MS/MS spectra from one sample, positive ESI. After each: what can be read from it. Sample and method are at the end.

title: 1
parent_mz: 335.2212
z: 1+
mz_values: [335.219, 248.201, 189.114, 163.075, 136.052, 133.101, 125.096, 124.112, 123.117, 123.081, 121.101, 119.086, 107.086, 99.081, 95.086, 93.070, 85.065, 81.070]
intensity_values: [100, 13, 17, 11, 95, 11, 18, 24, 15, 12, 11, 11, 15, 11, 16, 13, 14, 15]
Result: By mass alone: 133.101 C10H13+, 124.112 C8H14N+, 123.117 C9H15+, 119.086 C9H11+, 107.086 C8H11+, 99.081 C6H11O+, 95.086 C7H11+, 93.070 C7H9+, 85.065 C5H9O+, 81.070 C6H9+. No confident formula. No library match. Eluted at 284 s.

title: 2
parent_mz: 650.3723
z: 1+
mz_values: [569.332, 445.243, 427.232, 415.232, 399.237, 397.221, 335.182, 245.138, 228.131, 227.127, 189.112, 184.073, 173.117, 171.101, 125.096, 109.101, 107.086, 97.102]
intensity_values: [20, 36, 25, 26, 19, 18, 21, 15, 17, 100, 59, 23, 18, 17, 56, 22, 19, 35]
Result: Tentative composition C31H56NO13+. Eluted at 284 s.
Peak formulas, by exact mass: 569.332 = C30H49O10+ (CH7NO3 lost); 445.243 = C22H37O9+; 427.232 = C22H35O8+; 415.232 = C21H35O8+; 399.237 = C21H35O7+; 397.221 = C21H33O7+; 245.138 = C12H21O5+; 227.127 = C12H19O4+; 189.112 = C9H17O4+; 184.073 = C9H12O4+•; 173.117 = C9H17O3+; 171.101 = C9H15O3+; 109.101 = C8H13+; 107.086 = C8H11+; 97.102 = C7H13+

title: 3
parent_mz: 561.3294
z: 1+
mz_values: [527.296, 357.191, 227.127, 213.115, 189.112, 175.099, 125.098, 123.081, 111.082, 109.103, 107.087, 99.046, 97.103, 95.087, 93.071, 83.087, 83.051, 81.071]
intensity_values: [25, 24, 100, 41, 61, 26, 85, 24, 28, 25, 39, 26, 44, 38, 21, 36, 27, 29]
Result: Tentative composition C28H49O11+. This scan alone may not settle the call. Eluted at 284 s.

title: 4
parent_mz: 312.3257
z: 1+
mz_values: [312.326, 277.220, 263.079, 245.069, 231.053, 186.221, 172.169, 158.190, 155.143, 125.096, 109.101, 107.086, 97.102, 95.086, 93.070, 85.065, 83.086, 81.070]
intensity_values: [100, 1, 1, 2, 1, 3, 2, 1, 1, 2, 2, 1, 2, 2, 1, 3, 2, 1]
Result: Tentative composition C20H42NO+. Eluted at 286 s.
Peak formulas, by exact mass: 312.326 = C20H42NO+ precursor; 186.221 = C12H28N+ (C8H14O lost); 172.169 = C10H22NO+ (C10H20 lost); 158.190 = C10H24N+ (C10H18O lost); 155.143 = C10H19O+ (C10H23N lost); 109.101 = C8H13+; 107.086 = C8H11+; 97.102 = C7H13+; 95.086 = C7H11+; 93.070 = C7H9+; 85.065 = C5H9O+; 83.086 = C6H11+; 81.070 = C6H9+

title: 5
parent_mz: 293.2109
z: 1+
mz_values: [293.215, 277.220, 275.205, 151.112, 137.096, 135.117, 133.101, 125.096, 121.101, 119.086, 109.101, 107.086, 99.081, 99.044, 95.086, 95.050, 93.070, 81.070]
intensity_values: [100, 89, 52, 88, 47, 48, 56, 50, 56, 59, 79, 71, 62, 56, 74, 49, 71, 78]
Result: By mass alone: 151.112 C10H15O+, 137.096 C9H13O+, 135.117 C10H15+, 133.101 C10H13+, 119.086 C9H11+, 109.101 C8H13+, 107.086 C8H11+, 99.081 C6H11O+, 99.044 C5H7O2+, 95.086 C7H11+, 95.050 C6H7O+, 93.070 C7H9+, 81.070 C6H9+. No confident formula. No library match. Eluted at 288 s.

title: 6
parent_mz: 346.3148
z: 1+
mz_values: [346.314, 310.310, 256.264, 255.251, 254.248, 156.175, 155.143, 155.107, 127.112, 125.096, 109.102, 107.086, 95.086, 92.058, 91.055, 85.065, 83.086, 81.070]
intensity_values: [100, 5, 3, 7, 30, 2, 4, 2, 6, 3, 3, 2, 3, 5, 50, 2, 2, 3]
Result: By mass alone: 127.112 C8H15O+, 109.102 C8H13+, 95.086 C7H11+, 91.055 C7H7+, 81.070 C6H9+. Possible markers: 91.055 (benzyl or tropylium). No confident formula. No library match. Eluted at 288 s.

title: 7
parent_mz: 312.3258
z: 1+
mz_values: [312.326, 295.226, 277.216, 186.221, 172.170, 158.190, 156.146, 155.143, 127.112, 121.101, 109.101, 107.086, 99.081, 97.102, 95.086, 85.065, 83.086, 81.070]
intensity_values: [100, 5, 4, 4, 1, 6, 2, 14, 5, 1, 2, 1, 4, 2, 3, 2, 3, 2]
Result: Composition C20H42NO+; not identified further. This scan alone may not settle the call. Eluted at 292 s.
Peak formulas, by exact mass: 312.326 = C20H42NO+ precursor; 186.221 = C12H28N+ (C8H14O lost); 172.170 = C10H22NO+ (C10H20 lost); 158.190 = C10H24N+ (C10H18O lost); 155.143 = C10H19O+ (C10H23N lost); 127.112 = C8H15O+ (C12H27N lost); 109.101 = C8H13+; 107.086 = C8H11+; 99.081 = C6H11O+; 97.102 = C7H13+; 95.086 = C7H11+; 85.065 = C5H9O+; 83.086 = C6H11+; 81.070 = C6H9+

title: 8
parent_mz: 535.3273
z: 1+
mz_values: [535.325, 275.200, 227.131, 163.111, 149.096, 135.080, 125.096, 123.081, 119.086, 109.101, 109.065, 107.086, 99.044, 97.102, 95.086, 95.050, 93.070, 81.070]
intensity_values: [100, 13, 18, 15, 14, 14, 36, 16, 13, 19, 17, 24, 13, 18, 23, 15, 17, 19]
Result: By mass alone: 149.096 C10H13O+, 119.086 C9H11+, 109.101 C8H13+, 109.065 C7H9O+, 107.086 C8H11+, 99.044 C5H7O2+, 97.102 C7H13+, 95.086 C7H11+, 95.050 C6H7O+, 93.070 C7H9+, 81.070 C6H9+. Formula candidates: C31H43N4O4+, score 0.11. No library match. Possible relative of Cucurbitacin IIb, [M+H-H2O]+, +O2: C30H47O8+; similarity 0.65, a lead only. Eluted at 292 s.

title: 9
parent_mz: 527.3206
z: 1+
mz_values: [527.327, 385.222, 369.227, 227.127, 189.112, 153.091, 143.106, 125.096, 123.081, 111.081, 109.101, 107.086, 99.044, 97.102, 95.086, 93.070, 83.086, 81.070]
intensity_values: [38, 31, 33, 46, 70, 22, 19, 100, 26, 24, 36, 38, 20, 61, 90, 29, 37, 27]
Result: Formula candidates: C28H47O9+, score 0.81. Under C28H47O9+: peaks explained: 385.222 C20H33O7+, 369.227 C20H33O6+, 227.127 C12H19O4+, 189.112 C9H17O4+, 153.091 C9H13O2+, 143.106 C8H15O2+, 111.081 C7H11O+, 109.101 C8H13+, 107.086 C8H11+, 99.044 C5H7O2+, 97.102 C7H13+, 95.086 C7H11+, 93.070 C7H9+, 83.086 C6H11+, 81.070 C6H9+. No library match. Eluted at 294 s.

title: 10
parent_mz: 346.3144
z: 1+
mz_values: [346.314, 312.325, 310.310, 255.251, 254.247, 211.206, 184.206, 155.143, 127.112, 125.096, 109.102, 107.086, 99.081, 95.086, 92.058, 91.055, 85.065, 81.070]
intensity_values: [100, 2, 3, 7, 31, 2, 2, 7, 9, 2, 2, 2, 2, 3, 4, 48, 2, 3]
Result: By mass alone: 127.112 C8H15O+, 109.102 C8H13+, 95.086 C7H11+, 91.055 C7H7+, 81.070 C6H9+. Possible markers: 91.055 (benzyl or tropylium). No confident formula. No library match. Eluted at 294 s.

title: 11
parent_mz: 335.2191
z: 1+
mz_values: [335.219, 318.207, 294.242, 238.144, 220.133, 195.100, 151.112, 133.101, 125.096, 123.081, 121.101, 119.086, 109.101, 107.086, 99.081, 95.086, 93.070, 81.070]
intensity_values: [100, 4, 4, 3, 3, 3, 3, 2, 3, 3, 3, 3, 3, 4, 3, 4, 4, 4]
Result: A weak lead: FA 18:2;O2, C18H32O4, [M+Na]+. Eluted at 295 s.
Peak formulas, by exact mass: 335.219 = C18H32NaO4+ precursor; 195.100 = C9H16NaO3+ (C9H16O lost); 151.112 = C10H15O+ (C8H17NaO3 lost); 133.101 = C10H13+; 119.086 = C9H11+; 109.101 = C8H13+; 107.086 = C8H11+; 99.081 = C6H11O+; 95.086 = C7H11+; 93.070 = C7H9+; 81.070 = C6H9+

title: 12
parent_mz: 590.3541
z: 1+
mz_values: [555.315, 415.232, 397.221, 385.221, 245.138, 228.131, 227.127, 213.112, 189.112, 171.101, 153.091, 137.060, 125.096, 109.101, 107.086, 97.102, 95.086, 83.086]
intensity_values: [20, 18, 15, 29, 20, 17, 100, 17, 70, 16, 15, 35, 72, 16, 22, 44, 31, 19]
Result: Tentative composition C29H52NO11+. Eluted at 296 s.
Peak formulas, by exact mass: 555.315 = C29H47O10+ (H2O + NH3 lost); 415.232 = C21H35O8+ (C8H17NO3 lost); 397.221 = C21H33O7+ (C8H19NO4 lost); 385.221 = C20H33O7+; 245.138 = C12H21O5+; 227.127 = C12H19O4+; 213.112 = C11H17O4+; 189.112 = C9H17O4+; 171.101 = C9H15O3+; 153.091 = C9H13O2+; 137.060 = C8H9O2+; 109.101 = C8H13+; 107.086 = C8H11+; 97.102 = C7H13+; 95.086 = C7H11+; 83.086 = C6H11+

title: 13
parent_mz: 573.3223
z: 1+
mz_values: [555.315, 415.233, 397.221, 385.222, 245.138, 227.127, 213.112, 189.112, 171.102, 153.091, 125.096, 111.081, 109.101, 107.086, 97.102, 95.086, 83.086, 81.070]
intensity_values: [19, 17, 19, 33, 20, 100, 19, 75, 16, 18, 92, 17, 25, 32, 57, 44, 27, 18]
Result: By mass alone: 171.102 C9H15O3+, 111.081 C7H11O+, 109.101 C8H13+, 107.086 C8H11+, 97.102 C7H13+, 95.086 C7H11+, 83.086 C6H11+, 81.070 C6H9+. Formula candidates: C27H50NaO11+, score 0.30. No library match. Eluted at 297 s.

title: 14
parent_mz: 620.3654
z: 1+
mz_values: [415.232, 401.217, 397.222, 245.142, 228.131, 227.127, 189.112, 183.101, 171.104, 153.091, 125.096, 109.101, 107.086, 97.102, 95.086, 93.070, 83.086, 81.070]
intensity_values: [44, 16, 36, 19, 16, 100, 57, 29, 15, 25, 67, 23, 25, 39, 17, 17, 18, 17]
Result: Tentative composition C30H54NO12+. Eluted at 298 s.
Peak formulas, by exact mass: 415.232 = C21H35O8+; 401.217 = C20H33O8+; 397.222 = C21H33O7+; 245.142 = C15H19NO2+•; 227.127 = C12H19O4+; 189.112 = C9H17O4+; 183.101 = C10H15O3+; 171.104 = C12H13N+•; 153.091 = C9H13O2+; 109.101 = C8H13+; 107.086 = C8H11+; 97.102 = C7H13+; 95.086 = C7H11+; 93.070 = C7H9+; 83.086 = C6H11+; 81.070 = C6H9+

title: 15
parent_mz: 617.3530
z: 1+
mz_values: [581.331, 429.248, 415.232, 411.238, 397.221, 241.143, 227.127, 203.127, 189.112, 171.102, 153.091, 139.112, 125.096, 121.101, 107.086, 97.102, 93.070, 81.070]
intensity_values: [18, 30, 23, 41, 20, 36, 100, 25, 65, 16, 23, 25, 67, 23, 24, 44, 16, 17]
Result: Tentative composition C31H53O12+. Eluted at 299 s.
Peak formulas, by exact mass: 581.331 = C31H49O10+ (2 H2O lost); 429.248 = C22H37O8+ (C9H16O4 lost); 415.232 = C21H35O8+; 411.238 = C22H35O7+; 397.221 = C21H33O7+; 241.143 = C13H21O4+; 227.127 = C12H19O4+; 203.127 = C10H19O4+; 189.112 = C9H17O4+; 171.102 = C9H15O3+; 153.091 = C9H13O2+; 139.112 = C9H15O+; 107.086 = C8H11+; 97.102 = C7H13+; 93.070 = C7H9+; 81.070 = C6H9+

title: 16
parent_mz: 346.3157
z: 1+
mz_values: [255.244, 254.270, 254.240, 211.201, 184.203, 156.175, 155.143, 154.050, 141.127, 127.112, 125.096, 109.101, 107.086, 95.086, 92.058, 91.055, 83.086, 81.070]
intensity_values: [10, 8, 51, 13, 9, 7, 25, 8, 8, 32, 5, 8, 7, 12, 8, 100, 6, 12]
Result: By mass alone: 141.127 C9H17O+, 127.112 C8H15O+, 109.101 C8H13+, 107.086 C8H11+, 95.086 C7H11+, 91.055 C7H7+, 83.086 C6H11+, 81.070 C6H9+. Possible markers: 91.055 (benzyl or tropylium). No confident formula. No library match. Eluted at 300 s.

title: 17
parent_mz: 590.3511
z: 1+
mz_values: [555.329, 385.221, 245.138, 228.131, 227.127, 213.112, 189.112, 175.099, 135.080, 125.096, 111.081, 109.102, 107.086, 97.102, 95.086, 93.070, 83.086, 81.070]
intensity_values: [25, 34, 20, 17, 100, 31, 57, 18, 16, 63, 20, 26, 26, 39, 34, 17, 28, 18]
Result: By mass alone: 111.081 C7H11O+, 109.102 C8H13+, 107.086 C8H11+, 97.102 C7H13+, 95.086 C7H11+, 93.070 C7H9+, 83.086 C6H11+, 81.070 C6H9+. Formula candidates: C29H52NO11+, score 0.10. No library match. Eluted at 301 s.

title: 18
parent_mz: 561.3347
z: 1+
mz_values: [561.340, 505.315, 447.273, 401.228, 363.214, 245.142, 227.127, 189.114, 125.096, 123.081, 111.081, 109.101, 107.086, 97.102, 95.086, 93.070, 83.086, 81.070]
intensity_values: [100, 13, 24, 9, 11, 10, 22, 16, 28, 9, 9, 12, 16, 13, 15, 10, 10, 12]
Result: By mass alone: 111.081 C7H11O+, 109.101 C8H13+, 107.086 C8H11+, 97.102 C7H13+, 95.086 C7H11+, 93.070 C7H9+, 83.086 C6H11+, 81.070 C6H9+. No confident formula. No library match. Eluted at 302 s.

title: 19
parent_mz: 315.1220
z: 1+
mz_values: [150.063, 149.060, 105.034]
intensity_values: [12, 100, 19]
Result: [M+H]+ of C18H18O5; probably Diethylene glycol dibenzoate, O=C(OCCOCCOC(=O)c1ccccc1)c1ccccc1 or a near isomer. Eluted at 303 s.
Peak formulas, by exact mass: 149.060 = C9H9O2+ (C9H10O3 lost); 105.034 = C7H5O+
Ranked candidates for C18H18O5 [M+H]+: Diethylene glycol dibenzoate, O=C(OCCOCCOC(=O)c1ccccc1)c1ccccc1: 42%; none of these: 58%

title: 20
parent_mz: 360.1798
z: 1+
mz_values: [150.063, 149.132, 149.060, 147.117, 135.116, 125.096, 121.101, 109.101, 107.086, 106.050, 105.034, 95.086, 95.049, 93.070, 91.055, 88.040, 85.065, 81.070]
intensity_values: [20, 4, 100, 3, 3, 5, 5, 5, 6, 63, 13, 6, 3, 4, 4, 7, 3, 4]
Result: Tentative composition C20H26NO5+. This scan alone may not settle the call. Eluted at 303 s.
Peak formulas, by exact mass: 149.060 = C9H9O2+; 109.101 = C8H13+; 107.086 = C8H11+; 105.034 = C7H5O+; 95.086 = C7H11+; 93.070 = C7H9+; 91.055 = C7H7+; 81.070 = C6H9+

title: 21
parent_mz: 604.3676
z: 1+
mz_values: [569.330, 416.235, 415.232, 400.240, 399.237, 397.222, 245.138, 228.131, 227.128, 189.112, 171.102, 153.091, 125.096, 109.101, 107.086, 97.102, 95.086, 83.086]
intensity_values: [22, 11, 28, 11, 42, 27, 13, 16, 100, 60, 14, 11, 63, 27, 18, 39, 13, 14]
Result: Tentative composition C30H54NO11+. Eluted at 307 s.
Peak formulas, by exact mass: 569.330 = C30H49O10+ (H2O + NH3 lost); 415.232 = C21H35O8+ (C9H19NO3 lost); 399.237 = C21H35O7+; 397.222 = C21H33O7+; 245.138 = C12H21O5+; 227.128 = C12H19O4+; 189.112 = C9H17O4+; 171.102 = C9H15O3+; 153.091 = C9H13O2+; 109.101 = C8H13+; 107.086 = C8H11+; 97.102 = C7H13+; 95.086 = C7H11+; 83.086 = C6H11+

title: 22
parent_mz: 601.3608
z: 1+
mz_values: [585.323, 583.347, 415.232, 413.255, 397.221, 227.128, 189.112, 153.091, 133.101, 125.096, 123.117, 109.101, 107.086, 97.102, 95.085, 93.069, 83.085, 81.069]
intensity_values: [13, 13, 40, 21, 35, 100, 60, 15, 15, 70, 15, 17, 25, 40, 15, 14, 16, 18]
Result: Tentative composition C31H53O11+. This ion alone may not settle the call. Eluted at 307 s.
Peak formulas, by exact mass: 583.347 = C31H51O10+ (H2O lost); 415.232 = C21H35O8+ (C10H18O3 lost); 413.255 = C22H37O7+ (C9H16O4 lost); 397.221 = C21H33O7+; 227.128 = C12H19O4+; 189.112 = C9H17O4+; 153.091 = C9H13O2+; 133.101 = C10H13+; 123.117 = C9H15+; 109.101 = C8H13+; 107.086 = C8H11+; 97.102 = C7H13+; 95.085 = C7H11+; 93.069 = C7H9+; 83.085 = C6H11+; 81.069 = C6H9+

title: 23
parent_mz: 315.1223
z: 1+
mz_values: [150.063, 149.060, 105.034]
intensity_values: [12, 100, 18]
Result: [M+H]+ of C18H18O5; probably Diethylene glycol dibenzoate, O=C(OCCOCCOC(=O)c1ccccc1)c1ccccc1 or a near isomer. Eluted at 309 s.
Peak formulas, by exact mass: 149.060 = C9H9O2+ (C9H10O3 lost); 105.034 = C7H5O+
Ranked candidates for C18H18O5 [M+H]+: Diethylene glycol dibenzoate, O=C(OCCOCCOC(=O)c1ccccc1)c1ccccc1: 42%; none of these: 58%

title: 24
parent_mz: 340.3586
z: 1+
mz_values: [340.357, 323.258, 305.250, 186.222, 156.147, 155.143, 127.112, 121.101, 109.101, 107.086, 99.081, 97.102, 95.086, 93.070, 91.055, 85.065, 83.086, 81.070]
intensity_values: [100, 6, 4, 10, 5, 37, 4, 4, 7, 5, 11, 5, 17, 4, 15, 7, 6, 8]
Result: Tentative composition C22H46NO+. This scan alone may not settle the call. Eluted at 312 s.
Peak formulas, by exact mass: 340.357 = C22H46NO+ precursor; 186.222 = C12H28N+ (C10H18O lost); 155.143 = C10H19O+ (C12H27N lost); 127.112 = C8H15O+; 109.101 = C8H13+; 107.086 = C8H11+; 99.081 = C6H11O+; 97.102 = C7H13+; 95.086 = C7H11+; 93.070 = C7H9+; 85.065 = C5H9O+; 83.086 = C6H11+; 81.070 = C6H9+
Ranked candidates for C22H46NO [M]+: CCCCCCCCCC[N+](C)(C)CCCCCCCCC(C)=O (in silico): 11%; none of these: 89%

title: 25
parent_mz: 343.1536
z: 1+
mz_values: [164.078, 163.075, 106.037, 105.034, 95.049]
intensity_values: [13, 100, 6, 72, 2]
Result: [M+H]+ of C20H22O5; probably Di(propylene glycol) dibenzoate, CC(COCC(C)OC(=O)c1ccccc1)OC(=O)c1ccccc1 or a near isomer. Class: Benzene and substituted derivatives. Eluted at 323 s.
Peak formulas, by exact mass: 163.075 = C10H11O2+ (C10H12O3 lost); 105.034 = C7H5O+
Ranked candidates for C20H22O5 [M+H]+: Di(propylene glycol) dibenzoate, CC(COCC(C)OC(=O)c1ccccc1)OC(=O)c1ccccc1: 31%; 2-(2-benzoyloxypropoxy)propyl benzoate, CC(COC(=O)c1ccccc1)OCC(C)OC(=O)c1ccccc1: 11%; 3-(3-benzoyloxypropoxy)propyl benzoate, O=C(OCCCOCCCOC(=O)c1ccccc1)c1ccccc1: 10%; 2-(1-benzoyloxypropan-2-yloxy)propyl benzoate, CC(COC(=O)c1ccccc1)OC(C)COC(=O)c1ccccc1: 9%; none of these: 39%

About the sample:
Source given for the study: drinking fountain
Acquired on: Q Exactive
Preparation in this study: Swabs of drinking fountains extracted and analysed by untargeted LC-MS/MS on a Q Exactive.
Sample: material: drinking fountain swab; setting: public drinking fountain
Study: Wide MS Course Human Habitat Group 5
Repository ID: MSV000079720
